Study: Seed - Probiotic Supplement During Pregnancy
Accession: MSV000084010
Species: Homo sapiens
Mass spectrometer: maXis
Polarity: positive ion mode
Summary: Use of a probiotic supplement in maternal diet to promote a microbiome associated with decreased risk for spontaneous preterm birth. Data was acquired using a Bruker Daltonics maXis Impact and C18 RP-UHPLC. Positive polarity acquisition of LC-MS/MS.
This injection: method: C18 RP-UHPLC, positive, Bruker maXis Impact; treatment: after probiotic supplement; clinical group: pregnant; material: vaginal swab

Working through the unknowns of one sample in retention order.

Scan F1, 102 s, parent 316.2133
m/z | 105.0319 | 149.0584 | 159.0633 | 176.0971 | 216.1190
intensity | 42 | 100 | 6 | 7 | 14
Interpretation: The ion is C16H30NO5+. This scan alone may not settle the call.

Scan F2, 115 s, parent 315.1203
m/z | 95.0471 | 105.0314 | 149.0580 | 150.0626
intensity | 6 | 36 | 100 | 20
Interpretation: Best ion formula, uncertain: C18H19O5+. This scan alone may not settle the call. Some main peaks are unassigned, so the spectrum may be mixed.

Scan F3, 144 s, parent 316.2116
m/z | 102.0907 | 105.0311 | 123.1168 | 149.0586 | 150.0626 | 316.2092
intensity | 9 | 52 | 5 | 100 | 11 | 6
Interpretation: Best ion formula, uncertain: C16H30NO5+. Likely class: Fatty Acyls. This scan alone may not settle the call.

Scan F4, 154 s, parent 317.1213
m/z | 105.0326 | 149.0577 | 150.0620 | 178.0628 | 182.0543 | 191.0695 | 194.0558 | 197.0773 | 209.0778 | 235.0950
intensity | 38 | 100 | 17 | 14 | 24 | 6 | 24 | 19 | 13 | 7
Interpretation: Best ion formula, uncertain: C14H21O8+. This scan alone may not settle the call. Some main peaks are unassigned, so the spectrum may be mixed.

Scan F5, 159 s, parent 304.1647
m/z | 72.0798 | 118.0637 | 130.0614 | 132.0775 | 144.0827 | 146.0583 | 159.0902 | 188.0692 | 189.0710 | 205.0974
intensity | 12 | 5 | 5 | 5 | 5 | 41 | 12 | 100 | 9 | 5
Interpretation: Tentatively Val-trp, CC(C)C(N)C(=O)NC(Cc1c[nH]c2ccccc12)C(=O)O or a related isomer (C16H21N3O3, [M+H]+). Likely class: Carboxylic acids and derivatives.
Possible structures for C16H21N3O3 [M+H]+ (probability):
  Val-trp, CC(C)C(N)C(=O)NC(Cc1c[nH]c2ccccc12)C(=O)O 0.63
  2-(2-aminopentanoylamino)-3-(1H-indol-3-yl)propanoic acid, CCCC(N)C(=O)NC(Cc1c[nH]c2ccccc12)C(=O)O 0.07
  tryptophylvaline, CC(C)C(NC(=O)C(N)Cc1c[nH]c2ccccc12)C(=O)O 0.04
  other 0.26

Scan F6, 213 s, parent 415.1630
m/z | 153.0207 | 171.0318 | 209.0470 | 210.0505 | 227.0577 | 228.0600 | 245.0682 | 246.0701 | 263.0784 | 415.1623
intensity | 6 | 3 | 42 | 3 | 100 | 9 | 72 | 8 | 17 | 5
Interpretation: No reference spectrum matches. Formula candidates: C20H23N4O6+ 0.22.

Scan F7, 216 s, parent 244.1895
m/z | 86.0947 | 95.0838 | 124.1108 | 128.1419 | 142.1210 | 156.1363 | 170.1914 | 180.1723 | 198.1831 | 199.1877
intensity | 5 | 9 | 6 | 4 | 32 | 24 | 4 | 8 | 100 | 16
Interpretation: The ion is C13H26NO3+. This scan alone may not settle the call.

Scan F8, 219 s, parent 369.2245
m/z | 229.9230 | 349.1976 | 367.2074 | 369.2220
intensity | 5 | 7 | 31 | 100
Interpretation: Best ion formula, uncertain: C18H34NaO6+.

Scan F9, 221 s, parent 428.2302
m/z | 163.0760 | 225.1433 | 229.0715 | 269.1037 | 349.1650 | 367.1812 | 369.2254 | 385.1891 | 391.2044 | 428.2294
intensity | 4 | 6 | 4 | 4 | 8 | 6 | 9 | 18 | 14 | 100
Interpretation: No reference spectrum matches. No confident formula.

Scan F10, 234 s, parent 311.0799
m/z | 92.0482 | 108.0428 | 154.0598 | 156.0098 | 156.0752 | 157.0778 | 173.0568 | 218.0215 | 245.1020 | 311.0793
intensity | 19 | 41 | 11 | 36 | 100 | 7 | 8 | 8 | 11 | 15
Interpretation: [M+H]+ of C12H14N4O4S, probably Sulfadimethoxine, COc1cc(NS(=O)(=O)c2ccc(N)cc2)nc(OC)n1. Likely class: Benzene and substituted derivatives.
Possible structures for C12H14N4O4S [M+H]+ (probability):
  Sulfadimethoxine, COc1cc(NS(=O)(=O)c2ccc(N)cc2)nc(OC)n1 0.79
  sulphamoprine, COc1cc(OC)nc(NS(=O)(=O)c2ccc(N)cc2)n1 0.09
  Sulfadoxine, COc1ncnc(NS(=O)(=O)c2ccc(N)cc2)c1OC 0.05
  other 0.07

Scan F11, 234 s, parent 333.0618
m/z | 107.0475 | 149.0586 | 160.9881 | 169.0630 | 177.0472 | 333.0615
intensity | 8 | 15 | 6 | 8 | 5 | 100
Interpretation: [M+Na]+ of C12H14N4O4S; best candidate, uncertain: Sulfadimethoxine, COc1cc(NS(=O)(=O)c2ccc(N)cc2)nc(OC)n1. Likely class: Benzene and substituted derivatives. Another ion of the same compound would help confirm this.

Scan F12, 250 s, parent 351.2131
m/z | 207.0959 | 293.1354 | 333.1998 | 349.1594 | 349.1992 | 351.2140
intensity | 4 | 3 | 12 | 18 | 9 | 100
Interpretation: Best ion formula, uncertain: C18H32NaO5+.

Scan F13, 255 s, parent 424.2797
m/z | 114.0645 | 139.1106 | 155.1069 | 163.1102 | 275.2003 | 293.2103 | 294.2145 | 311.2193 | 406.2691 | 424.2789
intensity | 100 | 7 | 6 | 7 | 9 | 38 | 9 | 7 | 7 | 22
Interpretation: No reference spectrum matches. Formula candidates: C22H38N3O5+ 0.32. Fragments with one fitting formula: 114.0645 C4H8N3O+.

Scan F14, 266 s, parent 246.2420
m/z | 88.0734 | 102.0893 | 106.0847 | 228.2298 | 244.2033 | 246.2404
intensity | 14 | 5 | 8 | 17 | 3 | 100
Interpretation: The ion is C14H32NO2+. This scan alone may not settle the call.

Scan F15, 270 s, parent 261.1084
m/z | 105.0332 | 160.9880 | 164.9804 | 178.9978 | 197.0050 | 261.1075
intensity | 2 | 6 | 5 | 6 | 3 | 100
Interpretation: The ion is C13H18NaO4+. Another ion of the same compound would help confirm this.

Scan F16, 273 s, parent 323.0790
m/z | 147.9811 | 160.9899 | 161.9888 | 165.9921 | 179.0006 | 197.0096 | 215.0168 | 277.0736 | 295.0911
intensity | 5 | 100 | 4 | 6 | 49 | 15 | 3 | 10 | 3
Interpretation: Reads as metal adduct ion.

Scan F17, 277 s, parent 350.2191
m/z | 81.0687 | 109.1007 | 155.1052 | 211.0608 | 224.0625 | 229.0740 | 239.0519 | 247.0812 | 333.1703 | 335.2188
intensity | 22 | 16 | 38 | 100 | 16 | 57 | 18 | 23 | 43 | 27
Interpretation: The ion is C16H32NO7+. This scan alone may not settle the call. Some main peaks are unassigned, so the spectrum may be mixed.

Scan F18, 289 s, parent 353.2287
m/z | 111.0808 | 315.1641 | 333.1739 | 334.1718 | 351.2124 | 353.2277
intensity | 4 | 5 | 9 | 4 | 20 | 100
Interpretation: Best ion formula, uncertain: C18H34NaO5+. This scan alone may not settle the call.

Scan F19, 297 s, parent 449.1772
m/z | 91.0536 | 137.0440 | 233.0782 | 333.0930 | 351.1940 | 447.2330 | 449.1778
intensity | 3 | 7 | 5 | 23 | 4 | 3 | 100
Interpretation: Best ion formula, uncertain: C21H30NaO9+. This scan alone may not settle the call.

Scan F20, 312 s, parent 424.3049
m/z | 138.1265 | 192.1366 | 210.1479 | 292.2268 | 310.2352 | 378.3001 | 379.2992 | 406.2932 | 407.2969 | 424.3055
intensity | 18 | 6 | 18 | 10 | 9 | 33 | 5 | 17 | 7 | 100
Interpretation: C24H42NO5+; most likely C24H41NO5 as [M+H]+. No structure assigned.

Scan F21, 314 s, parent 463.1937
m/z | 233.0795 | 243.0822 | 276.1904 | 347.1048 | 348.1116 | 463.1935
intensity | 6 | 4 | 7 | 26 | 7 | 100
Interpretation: Best ion formula, uncertain: C22H32NaO9+. This scan alone may not settle the call.

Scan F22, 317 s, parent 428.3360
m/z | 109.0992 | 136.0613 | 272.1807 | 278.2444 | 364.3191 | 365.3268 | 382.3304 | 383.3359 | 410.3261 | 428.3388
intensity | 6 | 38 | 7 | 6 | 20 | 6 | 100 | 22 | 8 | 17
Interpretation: Best ion formula, uncertain: C24H46NO5+. This scan alone may not settle the call.

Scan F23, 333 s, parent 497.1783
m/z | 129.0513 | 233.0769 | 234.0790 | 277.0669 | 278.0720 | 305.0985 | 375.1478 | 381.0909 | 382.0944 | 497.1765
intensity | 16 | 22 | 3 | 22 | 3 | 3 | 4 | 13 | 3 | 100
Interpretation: C25H30NaO9+; most likely C25H30O9 as [M+Na]+. No structure assigned. Likely class: Benzene and substituted derivatives.

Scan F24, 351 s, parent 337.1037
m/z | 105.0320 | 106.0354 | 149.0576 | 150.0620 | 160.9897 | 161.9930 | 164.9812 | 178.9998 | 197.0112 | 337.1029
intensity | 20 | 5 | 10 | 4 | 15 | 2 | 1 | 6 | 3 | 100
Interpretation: [M+Na]+ of C18H18O5, probably Diethylene glycol dibenzoate, O=C(OCCOCCOC(=O)c1ccccc1)c1ccccc1. Likely class: Benzene and substituted derivatives.
Possible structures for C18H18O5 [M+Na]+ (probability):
  Diethylene glycol dibenzoate, O=C(OCCOCCOC(=O)c1ccccc1)c1ccccc1 0.85
  other 0.15

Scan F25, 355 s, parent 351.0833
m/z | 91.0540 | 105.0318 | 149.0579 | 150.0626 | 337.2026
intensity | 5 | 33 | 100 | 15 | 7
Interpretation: C18H16NaO6+; most likely C18H16O6 as [M+Na]+. No structure assigned. Likely class: Benzene and substituted derivatives. This scan alone may not settle the call.

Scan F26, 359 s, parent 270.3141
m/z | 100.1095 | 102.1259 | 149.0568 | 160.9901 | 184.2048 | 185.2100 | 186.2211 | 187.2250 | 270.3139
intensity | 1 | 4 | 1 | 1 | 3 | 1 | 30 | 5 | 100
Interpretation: The ion is C18H40N+. Likely class: Organonitrogen compounds. This scan alone may not settle the call.

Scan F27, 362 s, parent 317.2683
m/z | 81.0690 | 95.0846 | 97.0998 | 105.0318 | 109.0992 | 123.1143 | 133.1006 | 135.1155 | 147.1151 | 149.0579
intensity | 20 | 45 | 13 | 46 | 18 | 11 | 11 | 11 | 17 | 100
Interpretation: The ion is C18H37O4+. Some main peaks are unassigned, so the spectrum may be mixed.

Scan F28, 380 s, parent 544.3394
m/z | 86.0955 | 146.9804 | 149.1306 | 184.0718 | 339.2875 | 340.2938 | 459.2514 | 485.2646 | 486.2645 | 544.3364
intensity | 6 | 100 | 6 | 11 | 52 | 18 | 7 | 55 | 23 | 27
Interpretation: The ion is C26H52NNaO7P+. Likely class: Glycerophospholipids.

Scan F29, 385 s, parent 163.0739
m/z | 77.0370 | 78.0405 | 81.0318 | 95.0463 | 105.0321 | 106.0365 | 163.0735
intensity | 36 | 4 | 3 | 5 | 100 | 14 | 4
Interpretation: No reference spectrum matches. Formula candidates: C10H11O2+ 0.35.

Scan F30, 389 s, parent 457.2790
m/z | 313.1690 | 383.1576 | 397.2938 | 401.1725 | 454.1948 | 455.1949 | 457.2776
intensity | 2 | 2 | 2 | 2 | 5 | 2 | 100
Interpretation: Best ion formula, uncertain: C22H42NaO8+. This scan alone may not settle the call.
